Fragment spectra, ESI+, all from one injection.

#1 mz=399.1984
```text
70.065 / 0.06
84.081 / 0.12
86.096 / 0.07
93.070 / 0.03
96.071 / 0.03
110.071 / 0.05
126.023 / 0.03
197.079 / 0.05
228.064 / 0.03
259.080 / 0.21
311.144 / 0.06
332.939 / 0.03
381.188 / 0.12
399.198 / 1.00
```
Losses from the precursor: H2O to 381.188. Fragments with one fitting formula: 86.096 C5H12N+, 84.081 C5H10N+, 70.065 C4H8N+. Tentative formulas, best first: C16H27N6O6+ 0.29. Retention 3.0 min.

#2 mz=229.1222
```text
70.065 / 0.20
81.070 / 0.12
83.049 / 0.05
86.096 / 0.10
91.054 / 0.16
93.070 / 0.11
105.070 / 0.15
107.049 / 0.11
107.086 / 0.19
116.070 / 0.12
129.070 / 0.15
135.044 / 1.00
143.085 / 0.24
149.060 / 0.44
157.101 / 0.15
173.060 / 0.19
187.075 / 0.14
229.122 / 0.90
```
Losses from the precursor: C3H6 to 187.075, C4H8 to 173.060. Fragments with one fitting formula: 143.085 C11H11+, 107.086 C8H11+, 70.065 C4H8N+. Retention 3.0 min.

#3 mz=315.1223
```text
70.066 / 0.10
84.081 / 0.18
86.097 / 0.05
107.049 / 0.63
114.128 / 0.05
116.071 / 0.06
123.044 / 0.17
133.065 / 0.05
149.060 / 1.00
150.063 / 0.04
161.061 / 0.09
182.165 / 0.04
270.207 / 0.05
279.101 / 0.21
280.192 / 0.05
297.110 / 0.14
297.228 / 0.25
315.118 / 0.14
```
Losses from the precursor: 2 H2O to 279.101. Fragments with one fitting formula: 123.044 C7H7O2+, 107.049 C7H7O+, 84.081 C5H10N+. Retention 3.0 min.

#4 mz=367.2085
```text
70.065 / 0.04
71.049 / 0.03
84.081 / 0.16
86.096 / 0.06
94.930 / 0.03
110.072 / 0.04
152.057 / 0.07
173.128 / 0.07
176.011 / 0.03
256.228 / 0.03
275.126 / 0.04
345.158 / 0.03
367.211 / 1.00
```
Fragments with one fitting formula: 86.096 C5H12N+, 84.081 C5H10N+, 70.065 C4H8N+. Retention 3.0 min.

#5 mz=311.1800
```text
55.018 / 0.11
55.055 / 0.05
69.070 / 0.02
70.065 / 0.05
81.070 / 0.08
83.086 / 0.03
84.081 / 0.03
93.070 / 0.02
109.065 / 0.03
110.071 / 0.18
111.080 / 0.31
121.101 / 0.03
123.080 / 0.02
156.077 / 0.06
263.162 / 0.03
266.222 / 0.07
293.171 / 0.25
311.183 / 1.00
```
Fragments with one fitting formula: 81.070 C6H9+, 55.055 C4H7+, 55.018 C3H3O+. Retention 3.0 min.

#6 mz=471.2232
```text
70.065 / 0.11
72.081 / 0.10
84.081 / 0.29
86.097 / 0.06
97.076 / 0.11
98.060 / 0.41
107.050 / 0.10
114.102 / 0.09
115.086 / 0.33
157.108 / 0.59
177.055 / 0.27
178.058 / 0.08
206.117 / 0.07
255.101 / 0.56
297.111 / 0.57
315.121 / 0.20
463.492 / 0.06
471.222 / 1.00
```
Fragments with one fitting formula: 115.086 C5H11N2O+, 98.060 C5H8NO+, 84.081 C5H10N+. Tentative formulas, best first: C24H31N4O6+ 0.10. Retention 3.0 min.

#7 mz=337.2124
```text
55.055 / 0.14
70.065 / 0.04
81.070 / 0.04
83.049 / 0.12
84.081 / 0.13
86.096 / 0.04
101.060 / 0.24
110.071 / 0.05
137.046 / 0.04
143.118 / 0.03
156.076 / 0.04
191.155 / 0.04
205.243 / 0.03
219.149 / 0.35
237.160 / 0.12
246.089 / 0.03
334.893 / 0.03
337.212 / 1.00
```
Losses from the precursor: C6H10O4 to 191.155. Best ion formula, uncertain: C18H29N2O4+. This scan alone may not settle the call. Retention 3.0 min.

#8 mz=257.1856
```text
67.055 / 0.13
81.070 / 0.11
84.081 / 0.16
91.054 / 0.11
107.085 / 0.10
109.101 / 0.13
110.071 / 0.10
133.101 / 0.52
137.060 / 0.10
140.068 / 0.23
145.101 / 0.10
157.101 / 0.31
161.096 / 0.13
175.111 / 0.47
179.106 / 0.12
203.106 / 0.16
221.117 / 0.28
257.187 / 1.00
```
Best ion formula, uncertain: C13H25N2O3+. This scan alone may not settle the call. Retention 3.0 min.

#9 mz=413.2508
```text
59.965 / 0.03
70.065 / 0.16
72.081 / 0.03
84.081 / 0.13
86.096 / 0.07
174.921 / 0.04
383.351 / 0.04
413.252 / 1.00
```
Fragments with one fitting formula: 86.096 C5H12N+, 84.081 C5H10N+, 70.065 C4H8N+. Retention 3.1 min.

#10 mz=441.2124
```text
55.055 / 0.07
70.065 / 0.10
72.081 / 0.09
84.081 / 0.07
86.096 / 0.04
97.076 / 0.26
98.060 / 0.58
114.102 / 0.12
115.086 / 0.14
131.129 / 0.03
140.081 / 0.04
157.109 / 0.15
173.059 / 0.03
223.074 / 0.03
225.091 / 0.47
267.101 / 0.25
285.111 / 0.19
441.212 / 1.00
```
Likely formula C23H28N4O5 ([M+H]+, ion C23H29N4O5+). Retention 3.1 min.
Structure candidates for C23H28N4O5 [M+H]+, most likely first: N=C(N)NCCCCNC(=O)C1c2cc(CCC(=O)O)ccc2OC1c1ccc(O)cc1 (in silico) 0.13; N=C(N)NCCCCNC(=O)C1C(c2ccc(O)cc2)C(C(=O)O)C1c1ccc(O)cc1 (in silico) 0.03; other 0.84

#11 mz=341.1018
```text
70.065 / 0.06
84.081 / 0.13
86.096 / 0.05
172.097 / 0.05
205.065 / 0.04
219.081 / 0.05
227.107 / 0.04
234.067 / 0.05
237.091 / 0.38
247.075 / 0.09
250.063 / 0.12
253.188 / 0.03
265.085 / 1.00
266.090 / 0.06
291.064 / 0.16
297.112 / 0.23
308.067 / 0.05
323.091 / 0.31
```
Losses from the precursor: H2O to 323.091, CO2 to 297.112. Fragments with one fitting formula: 84.081 C5H10N+, 70.065 C4H8N+. Retention 3.1 min.

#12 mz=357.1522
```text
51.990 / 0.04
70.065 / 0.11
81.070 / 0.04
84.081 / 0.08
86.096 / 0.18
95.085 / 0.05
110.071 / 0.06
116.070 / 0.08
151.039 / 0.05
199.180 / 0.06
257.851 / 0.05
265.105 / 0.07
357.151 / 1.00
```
Fragments with one fitting formula: 116.070 C5H10NO2+, 86.096 C5H12N+, 70.065 C4H8N+. Retention 3.1 min.

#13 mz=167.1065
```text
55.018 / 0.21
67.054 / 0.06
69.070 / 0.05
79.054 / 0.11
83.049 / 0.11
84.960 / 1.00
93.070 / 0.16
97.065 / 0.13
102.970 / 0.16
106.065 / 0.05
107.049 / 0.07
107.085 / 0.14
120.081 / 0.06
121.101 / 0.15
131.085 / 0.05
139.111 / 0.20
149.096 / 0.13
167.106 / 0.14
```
Losses from the precursor: H2O to 149.096, CO to 139.111, CH2O2 to 121.101, C2H4O2 to 107.085. Composition C10H15O2+; not identified further. Retention 3.1 min.

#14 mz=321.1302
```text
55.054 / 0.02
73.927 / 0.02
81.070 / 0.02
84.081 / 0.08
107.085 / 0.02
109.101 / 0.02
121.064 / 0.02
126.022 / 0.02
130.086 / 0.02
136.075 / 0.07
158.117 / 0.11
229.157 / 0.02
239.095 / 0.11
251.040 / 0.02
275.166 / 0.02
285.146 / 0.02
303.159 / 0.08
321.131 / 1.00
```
Fragments with one fitting formula: 109.101 C8H13+, 84.081 C5H10N+, 81.070 C6H9+. Retention 3.1 min.

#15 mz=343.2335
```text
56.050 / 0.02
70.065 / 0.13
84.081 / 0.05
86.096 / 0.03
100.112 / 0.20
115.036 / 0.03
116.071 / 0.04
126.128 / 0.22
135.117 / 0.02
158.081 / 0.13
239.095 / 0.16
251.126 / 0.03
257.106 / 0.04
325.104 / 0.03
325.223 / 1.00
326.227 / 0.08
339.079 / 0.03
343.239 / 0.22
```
Losses from the precursor: H2O to 325.223. Fragments with one fitting formula: 126.128 C8H16N+, 100.112 C6H14N+, 70.065 C4H8N+. Tentative formulas, best first: C16H31N4O4+ 0.89. The first would be C16H30N4O4 as [M+H]+. Retention 3.1 min.

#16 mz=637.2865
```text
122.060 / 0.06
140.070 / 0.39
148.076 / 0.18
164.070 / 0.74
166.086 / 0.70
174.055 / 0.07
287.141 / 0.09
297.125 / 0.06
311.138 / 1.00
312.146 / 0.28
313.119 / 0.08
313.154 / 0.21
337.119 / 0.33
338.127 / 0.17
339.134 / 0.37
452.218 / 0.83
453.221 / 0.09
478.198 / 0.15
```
Best ion formula, uncertain: C33H41N4O9+. This scan alone may not settle the call. Retention 3.1 min.

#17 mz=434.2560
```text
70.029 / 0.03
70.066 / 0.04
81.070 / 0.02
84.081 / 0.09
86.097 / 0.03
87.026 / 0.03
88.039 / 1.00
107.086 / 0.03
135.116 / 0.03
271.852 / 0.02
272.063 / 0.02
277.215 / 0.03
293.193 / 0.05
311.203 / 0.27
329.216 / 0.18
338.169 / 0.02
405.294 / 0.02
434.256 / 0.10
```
Fragments with one fitting formula: 88.039 C3H6NO2+, 84.081 C5H10N+. Tentative formulas, best first: C21H40NO6S+ 0.50. Retention 3.1 min.

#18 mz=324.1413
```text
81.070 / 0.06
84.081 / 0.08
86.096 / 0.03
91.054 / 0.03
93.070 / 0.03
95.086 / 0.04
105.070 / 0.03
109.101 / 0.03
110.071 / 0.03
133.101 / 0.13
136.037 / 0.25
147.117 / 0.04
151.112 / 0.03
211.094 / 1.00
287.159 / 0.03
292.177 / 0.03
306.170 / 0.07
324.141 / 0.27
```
Best ion formula, uncertain: C14H23NNaO6+. Retention 3.1 min.

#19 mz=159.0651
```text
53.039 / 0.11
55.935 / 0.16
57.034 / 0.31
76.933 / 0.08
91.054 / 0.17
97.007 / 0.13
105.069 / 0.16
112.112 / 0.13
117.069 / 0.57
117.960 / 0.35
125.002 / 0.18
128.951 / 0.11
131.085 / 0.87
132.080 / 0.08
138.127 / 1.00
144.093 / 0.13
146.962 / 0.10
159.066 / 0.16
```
Best ion formula, uncertain: C7H11O4+. This scan alone may not settle the call. Retention 3.1 min.

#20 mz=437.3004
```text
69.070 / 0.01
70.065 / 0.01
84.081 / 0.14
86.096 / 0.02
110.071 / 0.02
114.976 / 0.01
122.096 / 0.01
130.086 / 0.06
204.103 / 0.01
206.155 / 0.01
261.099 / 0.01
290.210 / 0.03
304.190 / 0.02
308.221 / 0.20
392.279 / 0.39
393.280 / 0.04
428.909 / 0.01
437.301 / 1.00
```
Losses from the precursor: CH3NO to 392.279. Fragments with one fitting formula: 86.096 C5H12N+, 84.081 C5H10N+. Tentative formulas, best first: C24H41N2O5+ 0.87. Retention 3.1 min.

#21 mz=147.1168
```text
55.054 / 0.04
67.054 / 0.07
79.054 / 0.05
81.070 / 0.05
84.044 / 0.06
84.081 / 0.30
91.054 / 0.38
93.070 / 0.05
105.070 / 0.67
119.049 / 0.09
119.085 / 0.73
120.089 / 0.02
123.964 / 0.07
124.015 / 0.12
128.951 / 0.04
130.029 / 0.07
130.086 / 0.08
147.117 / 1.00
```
Losses from the precursor: C2H4 to 119.085, C3H6 to 105.070, C4H8 to 91.054. Fragments with one fitting formula: 119.085 C9H11+, 105.070 C8H9+, 91.054 C7H7+. Retention 3.1 min.

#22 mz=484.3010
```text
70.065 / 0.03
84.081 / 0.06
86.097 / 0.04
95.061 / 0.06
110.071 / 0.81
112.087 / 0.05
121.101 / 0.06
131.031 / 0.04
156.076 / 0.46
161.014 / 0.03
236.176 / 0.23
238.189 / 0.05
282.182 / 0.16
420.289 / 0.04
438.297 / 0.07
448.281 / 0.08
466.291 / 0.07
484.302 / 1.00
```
Best ion formula, uncertain: C24H42N3O7+. Retention 3.1 min.

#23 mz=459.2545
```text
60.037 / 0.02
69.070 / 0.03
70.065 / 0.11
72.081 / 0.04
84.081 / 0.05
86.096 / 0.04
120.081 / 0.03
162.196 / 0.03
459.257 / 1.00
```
Best ion formula, uncertain: C28H32FN4O+. This scan alone may not settle the call. Retention 3.1 min.
Structure candidates for C28H31FN4O [M+H]+, most likely first: CCC(c1nc2ccc(C#CC3CN(C4CCC4)C3)cc2n1-c1c(F)cccc1C=O)N(C)C 0.19; other 0.81

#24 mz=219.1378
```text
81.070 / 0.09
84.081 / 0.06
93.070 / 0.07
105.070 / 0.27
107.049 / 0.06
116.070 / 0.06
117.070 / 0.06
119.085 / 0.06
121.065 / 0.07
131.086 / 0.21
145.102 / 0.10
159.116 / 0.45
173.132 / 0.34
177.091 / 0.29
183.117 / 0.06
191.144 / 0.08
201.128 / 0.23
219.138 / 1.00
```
Losses from the precursor: H2O to 201.128, C3H6 to 177.091, CH2O2 to 173.132, C2H4O2 to 159.116. Fragments with one fitting formula: 173.132 C13H17+, 159.116 C12H15+, 105.070 C8H9+. Retention 3.2 min.

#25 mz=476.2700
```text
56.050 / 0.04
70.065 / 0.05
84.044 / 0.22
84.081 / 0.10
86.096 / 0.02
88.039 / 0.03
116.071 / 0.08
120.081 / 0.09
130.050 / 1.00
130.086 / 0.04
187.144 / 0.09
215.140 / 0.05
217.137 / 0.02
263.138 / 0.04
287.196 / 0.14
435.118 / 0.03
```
Fragments with one fitting formula: 130.050 C5H8NO3+, 84.081 C5H10N+, 84.044 C4H6NO+. Retention 3.2 min.

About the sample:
Sample origin: Mus musculus
Acquired on: Q Exactive
Study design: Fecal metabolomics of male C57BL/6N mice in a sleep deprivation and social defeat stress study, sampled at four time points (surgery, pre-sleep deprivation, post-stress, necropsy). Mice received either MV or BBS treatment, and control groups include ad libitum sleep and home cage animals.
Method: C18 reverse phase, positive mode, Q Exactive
Strain: C57BL/6N
Time: necropsy
Extract: methanol-water (1:1)
Sleep: sleep deprivation
Latitude and longitude as deposited: 42.06 N, 87.67 W
Material: stool
Treatment: BBS (control)
Dataset: ONR Primary - Stool
Accession: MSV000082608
